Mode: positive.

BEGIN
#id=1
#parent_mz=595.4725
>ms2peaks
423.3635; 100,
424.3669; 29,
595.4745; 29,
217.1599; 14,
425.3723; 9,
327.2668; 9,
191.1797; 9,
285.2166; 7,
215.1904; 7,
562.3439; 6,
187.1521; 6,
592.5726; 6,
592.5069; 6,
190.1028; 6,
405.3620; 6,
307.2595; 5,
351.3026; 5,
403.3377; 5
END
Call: Ion formula probably C39H63O4+. A better scan would help confirm this. Estimated probability 0.76. Eluted at 10.8 min.

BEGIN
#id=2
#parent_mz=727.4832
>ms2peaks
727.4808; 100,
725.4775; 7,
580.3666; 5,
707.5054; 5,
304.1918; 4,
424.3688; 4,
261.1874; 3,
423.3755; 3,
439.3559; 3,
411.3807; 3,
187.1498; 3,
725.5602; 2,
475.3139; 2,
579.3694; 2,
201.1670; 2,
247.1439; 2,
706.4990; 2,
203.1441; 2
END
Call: Ion formula probably C45H69NaO4P+. Another ion of the same compound would help confirm this. Eluted at 11.0 min.

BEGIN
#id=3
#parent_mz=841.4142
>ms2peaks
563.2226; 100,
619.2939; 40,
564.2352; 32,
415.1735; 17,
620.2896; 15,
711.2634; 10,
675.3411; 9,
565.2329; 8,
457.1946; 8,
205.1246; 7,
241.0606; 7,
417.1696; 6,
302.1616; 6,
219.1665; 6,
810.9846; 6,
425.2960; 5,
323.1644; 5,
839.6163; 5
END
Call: Ion formula probably C49H61O12+. A better scan would help confirm this. Eluted at 10.8 min.

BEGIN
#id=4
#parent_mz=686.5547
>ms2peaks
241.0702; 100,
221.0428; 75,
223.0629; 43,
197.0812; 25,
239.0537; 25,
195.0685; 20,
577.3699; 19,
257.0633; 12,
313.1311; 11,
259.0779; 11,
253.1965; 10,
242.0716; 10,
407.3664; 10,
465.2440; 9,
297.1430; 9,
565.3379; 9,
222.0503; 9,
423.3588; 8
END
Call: Ion formula probably C39H76NO8+. A better scan would help confirm this. Eluted at 11.0 min.

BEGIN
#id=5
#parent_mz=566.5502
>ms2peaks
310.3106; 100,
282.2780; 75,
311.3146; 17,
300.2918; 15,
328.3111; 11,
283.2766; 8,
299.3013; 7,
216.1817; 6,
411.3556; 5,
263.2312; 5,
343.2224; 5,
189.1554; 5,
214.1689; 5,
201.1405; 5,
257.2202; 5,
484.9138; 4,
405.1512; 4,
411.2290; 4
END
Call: Tentatively the lipid Cer 36:1;O2 (C36H71NO3, [M+H]+). A better scan would help confirm this. Estimated probability 0.53. Eluted at 11.0 min.

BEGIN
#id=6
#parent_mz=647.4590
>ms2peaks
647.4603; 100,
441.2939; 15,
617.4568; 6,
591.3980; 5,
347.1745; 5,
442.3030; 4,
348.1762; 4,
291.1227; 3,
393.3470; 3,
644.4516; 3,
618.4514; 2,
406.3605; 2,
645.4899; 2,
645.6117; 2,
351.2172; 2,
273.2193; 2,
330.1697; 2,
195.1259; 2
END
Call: Neutral losses: C4H8 to 591.3980. Ion formula probably C42H64O3P+. A better scan would help confirm this. Eluted at 10.9 min.

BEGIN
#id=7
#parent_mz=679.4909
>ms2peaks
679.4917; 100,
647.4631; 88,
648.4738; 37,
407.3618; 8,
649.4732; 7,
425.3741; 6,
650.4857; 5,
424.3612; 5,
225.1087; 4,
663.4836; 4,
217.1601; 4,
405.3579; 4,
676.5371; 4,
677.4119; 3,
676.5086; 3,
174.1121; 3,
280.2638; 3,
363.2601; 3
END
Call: Neutral losses: CH4O to 647.4631. Tentative formulas, best first: C35H71N2O8S+ 0.28. Eluted at 11.1 min.

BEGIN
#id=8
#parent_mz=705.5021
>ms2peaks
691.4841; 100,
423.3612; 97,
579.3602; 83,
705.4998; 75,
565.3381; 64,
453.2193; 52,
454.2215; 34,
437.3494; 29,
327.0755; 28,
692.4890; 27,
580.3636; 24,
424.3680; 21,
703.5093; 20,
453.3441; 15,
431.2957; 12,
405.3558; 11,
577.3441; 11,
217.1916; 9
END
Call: Ion formula probably C45H70O4P+. A better scan would help confirm this. Estimated probability 0.68. Eluted at 11.0 min.
Candidates for C45H69O4P [M+H]+, with the chance of each: 0.13 tris(2-nonylphenyl) phosphate, CCCCCCCCCc1ccccc1OP(=O)(Oc1ccccc1CCCCCCCCC)Oc1ccccc1CCCCCCCCC | 0.03 tris(4-nonylphenyl) phosphate, CCCCCCCCCc1ccc(OP(=O)(Oc2ccc(CCCCCCCCC)cc2)Oc2ccc(CCCCCCCCC)cc2)cc1 | 0.84 not listed

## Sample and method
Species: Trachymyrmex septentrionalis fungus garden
Mass spectrometer: maXis
Study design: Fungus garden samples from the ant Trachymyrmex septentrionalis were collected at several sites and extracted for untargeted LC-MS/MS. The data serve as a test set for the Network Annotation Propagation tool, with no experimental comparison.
Sample metadata: extract: dichloromethane/methanol; method: C18 reversed phase, ESI, maXis Q-TOF; material: fungus garden
Title: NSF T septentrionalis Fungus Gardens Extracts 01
